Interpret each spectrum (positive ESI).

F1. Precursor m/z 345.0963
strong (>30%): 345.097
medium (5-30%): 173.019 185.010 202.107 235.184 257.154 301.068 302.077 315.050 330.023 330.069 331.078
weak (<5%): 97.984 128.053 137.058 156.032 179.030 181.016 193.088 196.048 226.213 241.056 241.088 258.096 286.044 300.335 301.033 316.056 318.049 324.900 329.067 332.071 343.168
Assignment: Composition C18H17O7+; not identified further. A better scan would help confirm this. Observed at 305 s.

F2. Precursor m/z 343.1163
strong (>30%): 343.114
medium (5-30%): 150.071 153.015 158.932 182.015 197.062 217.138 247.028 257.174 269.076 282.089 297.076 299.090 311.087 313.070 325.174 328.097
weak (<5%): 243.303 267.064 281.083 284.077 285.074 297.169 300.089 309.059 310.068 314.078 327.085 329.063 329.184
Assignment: Ion C19H19O6+, likely [M+H]+ of C19H18O6; structure open. Observed at 323 s.

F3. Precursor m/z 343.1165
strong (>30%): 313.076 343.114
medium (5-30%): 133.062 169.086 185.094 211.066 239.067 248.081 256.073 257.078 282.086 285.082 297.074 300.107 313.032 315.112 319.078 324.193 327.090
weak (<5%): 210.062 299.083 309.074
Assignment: Ion C19H19O6+, likely [M+H]+ of C19H18O6; structure open. Observed at 324 s.

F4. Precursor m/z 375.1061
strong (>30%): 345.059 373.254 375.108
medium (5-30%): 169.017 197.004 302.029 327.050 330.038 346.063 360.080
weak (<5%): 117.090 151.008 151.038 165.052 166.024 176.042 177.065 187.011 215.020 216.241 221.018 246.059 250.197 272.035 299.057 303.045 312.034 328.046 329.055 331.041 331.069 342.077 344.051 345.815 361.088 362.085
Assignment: Ion C19H19O8+, likely [M+H]+ of C19H18O8; structure open. Observed at 316 s.

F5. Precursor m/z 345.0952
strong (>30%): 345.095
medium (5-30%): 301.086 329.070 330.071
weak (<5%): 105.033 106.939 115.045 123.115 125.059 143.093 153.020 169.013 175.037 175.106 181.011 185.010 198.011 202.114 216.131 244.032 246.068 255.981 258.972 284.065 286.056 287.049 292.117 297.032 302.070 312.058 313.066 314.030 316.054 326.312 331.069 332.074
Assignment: Ion C18H17O7+, likely [M+H]+ of C18H16O7; structure open. Observed at 306 s.

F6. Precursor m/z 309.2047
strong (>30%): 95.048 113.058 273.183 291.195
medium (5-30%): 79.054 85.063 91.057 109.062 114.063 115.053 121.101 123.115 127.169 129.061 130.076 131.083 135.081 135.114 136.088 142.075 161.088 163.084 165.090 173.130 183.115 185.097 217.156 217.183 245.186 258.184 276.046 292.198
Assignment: Ion formula probably C18H29O4+. A better scan would help confirm this. Some main peaks are unassigned, so the spectrum may be mixed. Observed at 325 s.

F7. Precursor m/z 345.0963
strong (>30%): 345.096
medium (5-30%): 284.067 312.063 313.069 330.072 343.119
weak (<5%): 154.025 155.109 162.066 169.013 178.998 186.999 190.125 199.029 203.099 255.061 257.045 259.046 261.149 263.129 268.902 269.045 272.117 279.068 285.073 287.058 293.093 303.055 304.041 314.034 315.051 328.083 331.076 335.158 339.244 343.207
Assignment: Tentatively Eupatorin, COc1ccc(-c2cc(=O)c3c(O)c(OC)c(OC)cc3o2)cc1O (C18H16O7, [M+H]+). Estimated probability 0.57. Observed at 296 s.
Candidates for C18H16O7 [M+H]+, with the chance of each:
Eupatorin, COc1ccc(-c2cc(=O)c3c(O)c(OC)c(OC)cc3o2)cc1O, p=0.57
Cirsilineol, COc1cc(-c2cc(=O)c3c(O)c(OC)c(OC)cc3o2)ccc1O, p=0.09
something else, p=0.34
Fragment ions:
345.096 C18H17O7+ (precursor)
315.051 C16H11O7+ loss of C2H6
313.069 C17H13O6+ loss of CH4O
269.045 C15H9O5+ loss of C3H8O2
169.013 C7H5O5+ loss of C11H12O2

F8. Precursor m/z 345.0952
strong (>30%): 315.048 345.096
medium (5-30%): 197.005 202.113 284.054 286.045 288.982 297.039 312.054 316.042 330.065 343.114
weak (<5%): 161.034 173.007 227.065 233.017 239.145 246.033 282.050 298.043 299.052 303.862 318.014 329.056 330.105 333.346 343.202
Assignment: Ion C18H17O7+, likely [M+H]+ of C18H16O7; structure open. Observed at 308 s.

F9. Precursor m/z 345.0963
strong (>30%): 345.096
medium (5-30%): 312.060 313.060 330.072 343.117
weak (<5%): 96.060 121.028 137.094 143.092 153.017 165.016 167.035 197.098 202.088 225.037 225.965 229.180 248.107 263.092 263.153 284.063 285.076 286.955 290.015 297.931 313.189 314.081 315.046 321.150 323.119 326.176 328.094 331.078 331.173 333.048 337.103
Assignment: Ion C18H17O7+, likely [M+H]+ of C18H16O7; structure open. Observed at 297 s.

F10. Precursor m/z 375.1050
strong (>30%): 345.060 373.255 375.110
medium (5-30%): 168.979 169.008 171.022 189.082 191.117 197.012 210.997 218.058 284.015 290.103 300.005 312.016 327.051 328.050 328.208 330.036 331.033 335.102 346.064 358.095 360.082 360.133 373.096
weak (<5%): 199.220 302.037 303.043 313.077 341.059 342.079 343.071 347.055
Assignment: Composition C19H19O8+; not identified further. A better scan would help confirm this. Observed at 315 s.

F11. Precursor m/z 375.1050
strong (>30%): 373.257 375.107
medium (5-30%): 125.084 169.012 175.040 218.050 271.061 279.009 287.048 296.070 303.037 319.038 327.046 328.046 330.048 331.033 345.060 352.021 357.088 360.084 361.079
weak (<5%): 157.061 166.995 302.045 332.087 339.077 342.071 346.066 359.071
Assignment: Composition C19H19O8+; not identified further. A better scan would help confirm this. Observed at 314 s.

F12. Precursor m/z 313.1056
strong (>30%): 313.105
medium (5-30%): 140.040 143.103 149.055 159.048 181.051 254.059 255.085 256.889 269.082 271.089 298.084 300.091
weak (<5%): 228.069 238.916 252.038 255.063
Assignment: Composition C18H17O5+; not identified further. A better scan would help confirm this. Observed at 310 s.

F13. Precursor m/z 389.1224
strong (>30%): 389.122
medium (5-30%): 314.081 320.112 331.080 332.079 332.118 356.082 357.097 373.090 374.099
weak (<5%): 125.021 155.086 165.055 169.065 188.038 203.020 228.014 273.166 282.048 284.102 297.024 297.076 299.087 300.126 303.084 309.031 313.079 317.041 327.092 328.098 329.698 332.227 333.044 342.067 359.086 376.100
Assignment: [M+H]+ of C20H20O8; probably Artemetin, COc1ccc(-c2oc3cc(OC)c(OC)c(O)c3c(=O)c2OC)cc1OC or a near isomer. Observed at 320 s.

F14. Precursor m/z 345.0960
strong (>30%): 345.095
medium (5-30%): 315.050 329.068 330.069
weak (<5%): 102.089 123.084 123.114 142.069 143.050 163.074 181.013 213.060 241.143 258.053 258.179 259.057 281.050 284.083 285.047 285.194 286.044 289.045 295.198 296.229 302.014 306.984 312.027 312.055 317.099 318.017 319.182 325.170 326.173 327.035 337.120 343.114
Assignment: Ion C18H17O7+, likely [M+H]+ of C18H16O7; structure open. Observed at 307 s.

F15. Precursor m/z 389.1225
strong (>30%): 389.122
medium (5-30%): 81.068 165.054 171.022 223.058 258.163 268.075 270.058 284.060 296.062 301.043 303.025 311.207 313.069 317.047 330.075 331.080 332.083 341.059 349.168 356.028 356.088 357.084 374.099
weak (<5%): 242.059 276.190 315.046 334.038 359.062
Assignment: Ion formula probably C20H21O8+. Observed at 324 s.

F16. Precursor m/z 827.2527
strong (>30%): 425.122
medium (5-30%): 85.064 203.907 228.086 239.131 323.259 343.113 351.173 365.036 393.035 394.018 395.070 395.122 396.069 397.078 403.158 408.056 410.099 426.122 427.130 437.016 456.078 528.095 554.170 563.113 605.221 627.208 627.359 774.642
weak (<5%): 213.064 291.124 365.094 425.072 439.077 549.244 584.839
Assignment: [2M+Na]+ of C21H22O8; a weak lead is Nobiletin, COc1ccc(-c2cc(=O)c3c(OC)c(OC)c(OC)c(OC)c3o2)cc1OC or something close to it. This ion alone may not settle the call. Estimated probability 0.50. Observed at 317 s.
Fragment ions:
425.072 C18H17O12+
397.078 C17H17O11+
395.122 C24H20NaO4+
291.124 C16H19O5+
85.064 C5H9O+

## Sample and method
Organism or sample type: Citrus sinensis
Instrument: maXis 4G
Sample: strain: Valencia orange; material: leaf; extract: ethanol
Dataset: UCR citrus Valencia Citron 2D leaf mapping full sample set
